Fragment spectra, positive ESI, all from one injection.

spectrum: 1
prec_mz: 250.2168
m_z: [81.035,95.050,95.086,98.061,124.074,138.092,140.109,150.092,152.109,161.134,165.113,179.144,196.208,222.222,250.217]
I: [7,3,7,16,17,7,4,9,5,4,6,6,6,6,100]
ion: [null,"C6H7O+","C7H11+","C5H8NO+",null,"C8H12NO+",null,"C9H12NO+",null,null,null,"C12H19O+ (loss of C4H9N)",null,"C15H28N+ (loss of CO)","precursor"]
Interpretation: The ion is C16H28NO+. A better scan would help confirm this. Confidence 0.96. Eluted at 7.4 min.

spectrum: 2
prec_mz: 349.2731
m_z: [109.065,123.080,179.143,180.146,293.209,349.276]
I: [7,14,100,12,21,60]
ion: ["C7H9O+","C8H11O+","C12H19O+",null,null,"precursor"]
Interpretation: [M+H]+ of C22H36O3; a weak lead is 12,15-Epoxy-13,14-dimethyleicosa-10,12,14-trienoic acid, CCCCCc1oc(C=CCCCCCCCCC(=O)O)c(C)c1C or something close to it. Confidence 0.51. Eluted at 8.6 min.
Chance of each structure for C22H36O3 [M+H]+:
12,15-Epoxy-13,14-dimethyleicosa-10,12,14-trienoic acid, CCCCCc1oc(C=CCCCCCCCCC(=O)O)c(C)c1C, p=31%
10-(4-octylfuran-3-yl)dec-8-enoic acid, CCCCCCCCc1cocc1CC=CCCCCCCC(=O)O, p=4%
something else, p=65%

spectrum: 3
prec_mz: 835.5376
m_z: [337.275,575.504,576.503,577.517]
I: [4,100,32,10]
ion: ["C21H37O3+","C37H67O4+",null,"C37H69O4+"]
Interpretation: A weak lead: PI 34:2, C43H79O13P, [M+H]+. Confidence 0.64. Eluted at 10.4 min.

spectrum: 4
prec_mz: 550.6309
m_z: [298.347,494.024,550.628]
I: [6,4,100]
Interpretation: Likely inorganic or metal-containing ion. A better scan would help confirm this. Confidence 0.78. Eluted at 11.9 min.

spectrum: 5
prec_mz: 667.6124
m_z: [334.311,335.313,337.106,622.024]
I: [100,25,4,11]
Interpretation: The ion at 334.311 would be the monomer if this is a proton-bound dimer. Ranked ion formulas (unconfirmed): C44H79N2O2+ (36% of fragment height). Eluted at 9.1 min.

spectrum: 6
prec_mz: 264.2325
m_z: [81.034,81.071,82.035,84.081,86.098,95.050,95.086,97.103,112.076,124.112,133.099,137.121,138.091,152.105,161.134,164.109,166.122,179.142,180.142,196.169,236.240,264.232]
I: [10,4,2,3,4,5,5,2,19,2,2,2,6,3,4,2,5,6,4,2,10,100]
ion: ["C5H5O+",null,null,"C5H10N+",null,null,"C7H11+",null,"C6H10NO+","C8H14N+",null,null,"C8H12NO+",null,null,null,"C10H16NO+ (loss of C7H14)","C12H19O+ (loss of C5H11N)",null,"C12H22NO+ (loss of C5H8)",null,"precursor"]
Interpretation: A weak lead: FA 12:2 amide of piperidine, C17H29NO, [M+H]+. A better scan would help confirm this. Confidence 0.57. Eluted at 7.9 min.

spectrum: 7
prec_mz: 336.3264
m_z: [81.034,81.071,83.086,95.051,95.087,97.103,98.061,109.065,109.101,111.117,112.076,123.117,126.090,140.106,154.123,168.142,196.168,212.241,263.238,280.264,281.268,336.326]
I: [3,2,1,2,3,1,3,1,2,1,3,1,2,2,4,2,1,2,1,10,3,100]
ion: ["C5H5O+","C6H9+","C6H11+",null,null,null,null,"C7H9O+","C8H13+","C8H15+","C6H10NO+","C9H15+",null,"C8H14NO+","C9H16NO+",null,null,null,null,"C18H34NO+ (loss of C4H8)",null,"precursor"]
Interpretation: A weak lead: FA 18:1 amide of pyrrolidine, C22H41NO, [M+H]+. A better scan would help confirm this. Confidence 0.52. Eluted at 9.5 min.

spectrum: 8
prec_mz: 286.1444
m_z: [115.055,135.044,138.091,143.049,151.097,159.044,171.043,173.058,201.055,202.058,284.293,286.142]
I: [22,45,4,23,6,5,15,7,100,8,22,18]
ion: ["C9H7+","C8H7O2+","C8H12NO+","C10H7O+",null,"C10H7O2+","C11H7O2+",null,"C12H9O3+ (loss of C5H11N)",null,null,"precursor"]
Interpretation: Ion formula probably C17H20NO3+. This spectrum alone may not be enough to confirm it. Confidence 0.54. Eluted at 9.7 min.

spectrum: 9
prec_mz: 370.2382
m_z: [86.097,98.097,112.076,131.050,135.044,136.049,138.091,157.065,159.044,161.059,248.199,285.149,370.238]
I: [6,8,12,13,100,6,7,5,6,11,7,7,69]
ion: ["C5H12N+","C6H12N+","C6H10NO+",null,"C8H7O2+",null,"C8H12NO+","C11H9O+","C10H7O2+","C10H9O2+",null,"C18H21O3+ (loss of C5H11N)","precursor"]
Interpretation: [M+H]+ of C23H31NO3; best candidate, uncertain: O=C(C=CCCCCCCC=Cc1ccc2c(c1)OCO2)N1CCCCC1. Likely class: Benzodioxoles. Confidence 0.59. Eluted at 7.8 min.
Chance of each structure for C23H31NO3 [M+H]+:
O=C(C=CCCCCCCC=Cc1ccc2c(c1)OCO2)N1CCCCC1, p=59%
something else, p=41%

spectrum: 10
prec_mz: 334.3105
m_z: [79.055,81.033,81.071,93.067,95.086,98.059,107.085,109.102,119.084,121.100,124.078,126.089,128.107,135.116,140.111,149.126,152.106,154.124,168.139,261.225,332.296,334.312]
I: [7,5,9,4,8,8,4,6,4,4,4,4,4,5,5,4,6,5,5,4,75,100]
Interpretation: The ion is C22H40NO+. A better scan would help confirm this. Eluted at 9.1 min.

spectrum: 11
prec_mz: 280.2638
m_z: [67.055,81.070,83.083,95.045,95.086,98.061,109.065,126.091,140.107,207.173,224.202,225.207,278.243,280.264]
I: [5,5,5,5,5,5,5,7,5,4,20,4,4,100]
ion: ["C5H7+","C6H9+",null,null,"C7H11+",null,"C7H9O+","C7H12NO+","C8H14NO+",null,"C14H26NO+ (loss of C4H8)",null,null,"precursor"]
Interpretation: A weak lead: FA 14:2 amide of isobutylamine, C18H33NO, [M+H]+. Confidence 0.52. Eluted at 8.3 min.

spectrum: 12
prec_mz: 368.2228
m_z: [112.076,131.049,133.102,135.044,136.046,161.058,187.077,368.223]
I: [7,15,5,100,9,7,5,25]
ion: ["C6H10NO+","C9H7O+",null,"C8H7O2+",null,null,null,"precursor"]
Interpretation: The ion is C23H30NO3+. A better scan would help confirm this. Confidence 0.97. Eluted at 7.7 min.

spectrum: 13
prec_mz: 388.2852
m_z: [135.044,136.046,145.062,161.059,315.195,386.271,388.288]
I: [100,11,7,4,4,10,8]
ion: ["C8H7O2+",null,null,"C10H9O2+","C20H27O3+ (loss of C4H11N)",null,"precursor"]
Interpretation: Ion formula probably C24H38NO3+. Confidence 0.74. Eluted at 8.3 min.

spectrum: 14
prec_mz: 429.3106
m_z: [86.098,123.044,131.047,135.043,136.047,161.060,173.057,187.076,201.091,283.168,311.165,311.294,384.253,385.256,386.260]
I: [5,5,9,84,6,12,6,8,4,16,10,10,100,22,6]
ion: [null,"C7H7O2+",null,"C8H7O2+",null,"C10H9O2+",null,"C12H11O2+","C13H13O2+","C19H23O2+",null,null,"C24H34NO3+ (loss of C2H7N)",null,null]
Interpretation: Ion formula probably C26H41N2O3+. Confidence 0.54. Eluted at 8.0 min.

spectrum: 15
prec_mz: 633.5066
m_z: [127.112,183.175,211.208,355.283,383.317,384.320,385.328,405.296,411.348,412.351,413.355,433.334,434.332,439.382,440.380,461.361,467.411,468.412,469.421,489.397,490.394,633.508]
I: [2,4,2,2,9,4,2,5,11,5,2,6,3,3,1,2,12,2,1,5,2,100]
ion: ["C8H15O+","C12H23O+",null,null,"C23H43O4+",null,null,"C23H42NaO4+","C25H47O4+",null,null,null,null,null,null,"C27H50NaO4+","C29H55O4+",null,null,null,null,"precursor"]
Interpretation: Ion C37H70NaO6+, likely [M+Na]+ of C37H70O6; structure open. Likely class: Glycerolipids. A better scan would help confirm this. Confidence 0.92. Eluted at 10.0 min.

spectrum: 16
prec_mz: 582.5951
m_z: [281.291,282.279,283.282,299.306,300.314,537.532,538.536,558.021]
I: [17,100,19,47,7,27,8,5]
ion: [null,"C18H36NO+",null,"C18H39N2O+",null,null,null,null]
Interpretation: Likely N-[2-(hexadecanoylamino)ethyl]octadecanamide, CCCCCCCCCCCCCCCCCC(=O)NCCNC(=O)CCCCCCCCCCCCCCC or a close isomer (C36H72N2O2, [M+NH4]+). Confidence 0.71. Eluted at 12.0 min.
Chance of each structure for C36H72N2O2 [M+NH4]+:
N-[2-(hexadecanoylamino)ethyl]octadecanamide, CCCCCCCCCCCCCCCCCC(=O)NCCNC(=O)CCCCCCCCCCCCCCC, p=71%
something else, p=29%

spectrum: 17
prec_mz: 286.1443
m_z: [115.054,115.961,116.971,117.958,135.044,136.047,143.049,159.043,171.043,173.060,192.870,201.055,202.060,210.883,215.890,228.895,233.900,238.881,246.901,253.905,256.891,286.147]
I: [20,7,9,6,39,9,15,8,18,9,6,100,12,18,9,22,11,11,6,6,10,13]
ion: ["C9H7+",null,null,null,"C8H7O2+",null,"C10H7O+","C10H7O2+","C11H7O2+","C11H9O2+",null,"C12H9O3+ (loss of C5H11N)",null,null,null,null,null,null,null,null,null,"precursor"]
Interpretation: The ion is C17H20NO3+. Likely class: Benzodioxoles. A better scan would help confirm this. Confidence 0.98. Eluted at 11.5 min.

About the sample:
Source given for the study: food metagenome
MS platform: maXis
Extract: ethanol-water
Method: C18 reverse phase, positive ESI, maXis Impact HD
Material: food
Study: GFOP - Food - Plate1-26;28
Keywords: Food, Global FoodOmics, GFOP, Beverage
